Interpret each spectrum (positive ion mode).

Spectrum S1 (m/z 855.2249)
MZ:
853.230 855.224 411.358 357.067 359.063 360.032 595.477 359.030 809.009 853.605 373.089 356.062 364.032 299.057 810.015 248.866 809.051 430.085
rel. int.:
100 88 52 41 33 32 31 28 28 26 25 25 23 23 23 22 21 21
Likely siloxane background ion. A better scan would help confirm this. Confidence 0.92. Eluted at 9.8 min.

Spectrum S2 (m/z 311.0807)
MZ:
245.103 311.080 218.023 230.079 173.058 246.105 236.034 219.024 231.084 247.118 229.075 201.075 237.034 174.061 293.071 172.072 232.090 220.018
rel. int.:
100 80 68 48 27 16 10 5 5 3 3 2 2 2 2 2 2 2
[M+H]+ of C12H14N4O4S; best candidate, uncertain: Sulfadimethoxine, COc1cc(NS(=O)(=O)c2ccc(N)cc2)nc(OC)n1. Confidence 0.58. Eluted at 3.9 min.
Fragment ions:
m/z 311.080 precursor
m/z 245.103 C12H13N4O2+ loss of H2O2S
m/z 230.079 C11H10N4O2+•
m/z 218.023 C6H8N3O4S+ loss of C6H7N
m/z 173.058 C9H7N3O+•
Chance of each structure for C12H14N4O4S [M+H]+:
Sulfadimethoxine, COc1cc(NS(=O)(=O)c2ccc(N)cc2)nc(OC)n1 (0.58)
sulphamoprine, COc1cc(OC)nc(NS(=O)(=O)c2ccc(N)cc2)n1 (0.16)
Sulfadoxine, COc1ncnc(NS(=O)(=O)c2ccc(N)cc2)c1OC (0.14)
something else (0.12)

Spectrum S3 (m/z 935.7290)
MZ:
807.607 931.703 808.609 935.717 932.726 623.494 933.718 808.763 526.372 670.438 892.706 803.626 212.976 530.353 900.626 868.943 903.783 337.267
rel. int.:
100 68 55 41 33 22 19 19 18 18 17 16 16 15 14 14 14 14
Tentative composition C57H100NaO8+. This spectrum alone may not be enough to confirm it. Eluted at 11.9 min.

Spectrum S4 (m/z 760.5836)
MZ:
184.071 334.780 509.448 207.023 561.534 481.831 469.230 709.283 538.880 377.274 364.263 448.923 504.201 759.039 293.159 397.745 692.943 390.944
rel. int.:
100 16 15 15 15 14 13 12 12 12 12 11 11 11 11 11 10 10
Composition C42H83NO8P+; not identified further. Eluted at 7.4 min.

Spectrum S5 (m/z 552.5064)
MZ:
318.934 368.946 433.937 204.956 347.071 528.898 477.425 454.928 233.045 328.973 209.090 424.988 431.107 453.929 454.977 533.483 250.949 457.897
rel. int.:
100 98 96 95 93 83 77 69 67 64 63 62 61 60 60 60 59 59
Likely inorganic or metal-containing ion. Confidence 0.65. Eluted at 12.5 min.

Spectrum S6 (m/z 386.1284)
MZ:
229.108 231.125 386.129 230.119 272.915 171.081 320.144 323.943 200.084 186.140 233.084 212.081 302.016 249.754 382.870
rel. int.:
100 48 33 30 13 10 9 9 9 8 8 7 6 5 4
Ion C18H20N5O3S+, likely [M+H]+ of C18H19N5O3S; structure open. Confidence 0.81. Eluted at 4.8 min.
Fragment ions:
m/z 386.129 precursor
m/z 233.084 C11H13N4S+
m/z 229.108 C12H13N4O+
m/z 171.081 C12H11O+
Chance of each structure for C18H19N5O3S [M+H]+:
Nc1ccc(S(=O)(=O)Nc2nc3ccccc3nc2N2CCOCC2)cc1 (0.15)
something else (0.85)

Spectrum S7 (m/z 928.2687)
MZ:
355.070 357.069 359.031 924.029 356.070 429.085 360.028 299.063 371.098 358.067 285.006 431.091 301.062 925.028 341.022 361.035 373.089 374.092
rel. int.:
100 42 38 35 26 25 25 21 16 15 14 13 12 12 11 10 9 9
Likely siloxane background ion. A better scan would help confirm this. Confidence 0.93. Eluted at 9.3 min.

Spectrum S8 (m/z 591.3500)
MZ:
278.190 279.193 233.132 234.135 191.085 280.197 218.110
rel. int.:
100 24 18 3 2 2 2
No confident formula. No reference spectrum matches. Eluted at 4.6 min.

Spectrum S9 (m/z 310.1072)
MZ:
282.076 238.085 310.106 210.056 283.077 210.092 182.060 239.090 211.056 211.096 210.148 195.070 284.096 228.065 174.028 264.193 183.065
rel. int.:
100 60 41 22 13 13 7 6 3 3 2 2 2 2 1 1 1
Tentative composition C18H16NO4+. Confidence 0.58. Eluted at 2.8 min.
Fragment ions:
m/z 310.106 precursor
m/z 282.076 C16H12NO4+ loss of C2H4
m/z 238.085 C15H12NO2+ loss of C3H4O2
m/z 210.092 C14H12NO+
m/z 182.060 C12H8NO+

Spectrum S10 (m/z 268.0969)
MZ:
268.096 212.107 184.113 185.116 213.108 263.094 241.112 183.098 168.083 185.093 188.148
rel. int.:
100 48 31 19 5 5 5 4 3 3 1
Composition C16H14NO3+; not identified further. A better scan would help confirm this. Confidence 0.97. Eluted at 5.2 min.
Fragment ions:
m/z 268.096 precursor
m/z 212.107 C14H14NO+ loss of C2O2
m/z 184.113 C13H14N+ loss of C3O3
Chance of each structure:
Coumarin 343, O=C(O)c1cc2cc3c4c(c2oc1=O)CCCN4CCC3 as [M+H-H2O]+ (0.30)
Cc1cc(=O)oc2c1c(=O)n1c3c(cccc23)CCC1 as [M+H]+ (0.03)
something else (0.67)

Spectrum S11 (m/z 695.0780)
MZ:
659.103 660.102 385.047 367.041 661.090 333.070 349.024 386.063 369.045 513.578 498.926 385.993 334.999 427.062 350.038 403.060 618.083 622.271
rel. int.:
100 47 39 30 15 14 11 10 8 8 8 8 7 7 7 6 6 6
Mass differences fit H2S to 661.090, HCl to 659.103. No confident formula. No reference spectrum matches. Eluted at 3.9 min.

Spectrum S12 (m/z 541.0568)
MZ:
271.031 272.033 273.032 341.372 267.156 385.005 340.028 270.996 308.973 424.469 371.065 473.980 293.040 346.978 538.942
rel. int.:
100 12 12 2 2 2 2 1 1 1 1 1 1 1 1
The ion at 271.031 would be the monomer if this is a proton-bound dimer. Ranked ion formulas (unconfirmed): C20H17N2O16+ (score 0.20, explains 84%). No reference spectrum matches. Eluted at 2.6 min.

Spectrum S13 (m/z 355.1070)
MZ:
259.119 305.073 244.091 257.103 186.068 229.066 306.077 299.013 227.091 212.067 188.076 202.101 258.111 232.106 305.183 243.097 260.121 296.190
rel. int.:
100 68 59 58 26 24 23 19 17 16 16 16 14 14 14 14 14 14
Ion C14H19N4O5S+, likely [M+H]+ of C14H18N4O5S; structure open. A better scan would help confirm this. Confidence 0.88. Eluted at 4.4 min.
Fragment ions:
m/z 259.119 C13H15N4O2+ loss of CH4O3S
m/z 258.111 C13H14N4O2+•
m/z 257.103 C13H13N4O2+ loss of CH6O3S
m/z 243.097 C10H15N2O5+
m/z 229.066 C12H11N3S+•
m/z 227.091 C11H15O5+
m/z 212.067 C8H10N3O4+
m/z 202.101 C8H16N3OS+
m/z 186.068 C12H10O2+•

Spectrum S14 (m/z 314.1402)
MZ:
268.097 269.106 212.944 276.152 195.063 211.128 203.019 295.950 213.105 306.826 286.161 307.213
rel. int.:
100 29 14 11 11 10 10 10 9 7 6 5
Tentative composition C18H20NO4+. A better scan would help confirm this. Confidence 0.53. Eluted at 6.3 min.
Fragment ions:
m/z 268.097 C16H14NO3+ loss of C2H6O
Chance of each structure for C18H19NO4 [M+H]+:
Coumarin 314, CCOC(=O)c1cc2cc3c4c(c2oc1=O)CCCN4CCC3 (0.43)
something else (0.57)

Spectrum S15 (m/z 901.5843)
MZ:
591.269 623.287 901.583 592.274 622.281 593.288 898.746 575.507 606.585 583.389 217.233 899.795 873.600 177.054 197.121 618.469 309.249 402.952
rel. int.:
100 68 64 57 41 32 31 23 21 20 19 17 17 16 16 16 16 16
No confident formula. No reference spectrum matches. Eluted at 11.0 min.

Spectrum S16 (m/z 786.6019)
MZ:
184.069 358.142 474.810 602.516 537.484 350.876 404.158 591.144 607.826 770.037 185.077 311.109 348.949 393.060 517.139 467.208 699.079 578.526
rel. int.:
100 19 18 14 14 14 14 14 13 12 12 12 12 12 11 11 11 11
Tentative composition C44H85NO8P+. Much of the strong signal is not assigned to this ion. Eluted at 7.7 min.

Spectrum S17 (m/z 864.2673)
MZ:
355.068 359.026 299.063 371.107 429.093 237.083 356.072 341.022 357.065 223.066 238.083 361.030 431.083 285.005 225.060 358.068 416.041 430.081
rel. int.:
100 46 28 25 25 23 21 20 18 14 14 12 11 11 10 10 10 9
Likely siloxane background ion. Confidence 0.95. Eluted at 10.5 min.

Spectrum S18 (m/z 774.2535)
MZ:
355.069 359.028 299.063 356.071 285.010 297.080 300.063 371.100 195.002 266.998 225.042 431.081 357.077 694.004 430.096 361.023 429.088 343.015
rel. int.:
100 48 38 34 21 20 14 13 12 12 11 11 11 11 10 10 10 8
Likely siloxane background ion. Confidence 0.95. Eluted at 10.5 min.

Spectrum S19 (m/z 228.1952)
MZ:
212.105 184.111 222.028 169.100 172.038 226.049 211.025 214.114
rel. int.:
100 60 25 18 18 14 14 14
Tentative composition C13H26NO2+. Much of the strong signal is not assigned to this ion. Eluted at 5.5 min.

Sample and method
Mass spectrometer: maXis
Run type: standard
Method: C18 reversed phase, ESI, maXis Q-TOF
Project: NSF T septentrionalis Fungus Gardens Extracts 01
